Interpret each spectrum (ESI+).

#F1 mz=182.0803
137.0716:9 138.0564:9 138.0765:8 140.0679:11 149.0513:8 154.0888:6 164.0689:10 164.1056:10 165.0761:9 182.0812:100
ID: Losses from the precursor: H2O to 164.0689, C2H2O to 140.0679. Tentative composition C9H12NO3+. A better scan would help confirm this. Elutes at 7.4 min.

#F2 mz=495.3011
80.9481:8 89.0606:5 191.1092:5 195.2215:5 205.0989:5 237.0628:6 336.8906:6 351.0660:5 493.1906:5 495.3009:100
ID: The ion is C29H45NaO3P+. Another ion of the same compound would help confirm this. Elutes at 7.6 min.

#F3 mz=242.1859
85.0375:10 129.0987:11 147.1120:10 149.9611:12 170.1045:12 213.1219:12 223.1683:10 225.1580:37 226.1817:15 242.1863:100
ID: Losses from the precursor: NH3 to 225.1580. C12H24N3O2+; most likely C12H23N3O2 as [M+H]+. No structure assigned. A better scan would help confirm this. Elutes at 7.3 min.

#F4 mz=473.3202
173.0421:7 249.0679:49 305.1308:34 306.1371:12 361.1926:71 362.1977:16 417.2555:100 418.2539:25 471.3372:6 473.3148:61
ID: Losses from the precursor: C4H8 to 417.2555. C29H46O3P+; most likely C29H45O3P as [M+H]+. No structure assigned. Likely class: Benzene and substituted derivatives. Elutes at 7.6 min.
Chance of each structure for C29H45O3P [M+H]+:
CC(C)(C)c1ccc(OP(C)(=O)Oc2ccc(C(C)(C)C)cc2C(C)(C)C)c(C(C)(C)C)c1, p=0.25
bis(2,4-ditert-butylphenyl) methyl phosphite, COP(Oc1ccc(C(C)(C)C)cc1C(C)(C)C)Oc1ccc(C(C)(C)C)cc1C(C)(C)C, p=0.14
Cc1cc(C(C)(C)C)c(OP(O)Oc2ccc(C(C)(C)C)cc2C(C)(C)C)c(C(C)(C)C)c1, p=0.11
something else, p=0.50

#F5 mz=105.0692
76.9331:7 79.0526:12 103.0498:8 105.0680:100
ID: The ion is C8H9+. Elutes at 7.0 min.

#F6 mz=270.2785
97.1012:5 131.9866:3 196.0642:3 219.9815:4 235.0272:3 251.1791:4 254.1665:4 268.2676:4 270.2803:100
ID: The ion is C17H36NO+. A better scan would help confirm this. Elutes at 7.4 min.

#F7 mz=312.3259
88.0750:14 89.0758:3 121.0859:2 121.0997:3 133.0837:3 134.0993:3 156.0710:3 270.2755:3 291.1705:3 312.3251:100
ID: Losses from the precursor: C3H6 to 270.2755. Tentative composition C20H42NO+. Elutes at 7.3 min.

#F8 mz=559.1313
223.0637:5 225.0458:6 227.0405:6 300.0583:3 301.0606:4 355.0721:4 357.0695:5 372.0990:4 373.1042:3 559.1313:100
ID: No formula scored well. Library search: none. Elutes at 6.7 min.

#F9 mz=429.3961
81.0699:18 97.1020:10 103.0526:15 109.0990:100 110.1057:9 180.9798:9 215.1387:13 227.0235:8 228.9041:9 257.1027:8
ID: Fragments with one fitting formula: 97.1020 C7H13+, 81.0699 C6H9+. Tentative formulas, best first: C26H53O4+ 0.51. The first would be C26H52O4 as [M+H]+. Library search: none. Elutes at 7.7 min.

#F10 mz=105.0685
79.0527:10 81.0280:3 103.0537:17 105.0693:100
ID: The ion is C8H9+. Elutes at 7.7 min.

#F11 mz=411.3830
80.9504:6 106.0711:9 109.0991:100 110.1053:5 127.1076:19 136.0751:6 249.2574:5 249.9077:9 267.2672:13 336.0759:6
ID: C26H51O3+; most likely C26H50O3 as [M+H]+. No structure assigned. A better scan would help confirm this. Elutes at 7.7 min.
Chance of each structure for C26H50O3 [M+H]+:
4-(oxolan-2-yl)butan-2-yl octadecanoate, CCCCCCCCCCCCCCCCCC(=O)OC(C)CCC1CCCO1, p=0.24
octyl (Z,12R)-12-hydroxyoctadec-9-enoate, CCCCCCCCOC(=O)CCCCCCCC=CCC(O)CCCCCC, p=0.09
something else, p=0.67

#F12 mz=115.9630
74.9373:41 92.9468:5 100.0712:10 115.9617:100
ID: Likely inorganic or metal-containing ion. A better scan would help confirm this. Elutes at 7.3 min.

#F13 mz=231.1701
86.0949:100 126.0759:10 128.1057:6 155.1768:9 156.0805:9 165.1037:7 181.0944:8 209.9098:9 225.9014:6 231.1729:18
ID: C11H23N2O3+; most likely C11H22N2O3 as [M+H]+. No structure assigned. Likely class: Carboxylic acids and derivatives. Elutes at 7.2 min.

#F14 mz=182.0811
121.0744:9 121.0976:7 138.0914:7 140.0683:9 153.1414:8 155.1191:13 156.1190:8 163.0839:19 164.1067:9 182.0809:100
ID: Losses from the precursor: C2H2O to 140.0683, CO2 to 138.0914. Tentative composition C9H12NO3+. Elutes at 6.9 min.

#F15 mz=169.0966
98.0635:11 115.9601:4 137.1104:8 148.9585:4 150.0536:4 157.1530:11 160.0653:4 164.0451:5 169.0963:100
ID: Tentative composition C8H13N2O2+. A better scan would help confirm this. Elutes at 7.1 min.

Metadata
Species: Enterococcus faecium
MS platform: maXis 4G
Extract: solid-phase extraction, methanol eluate
Material: culture supernatant
Medium: tryptic soy broth
Study: AMG Bloom Attack
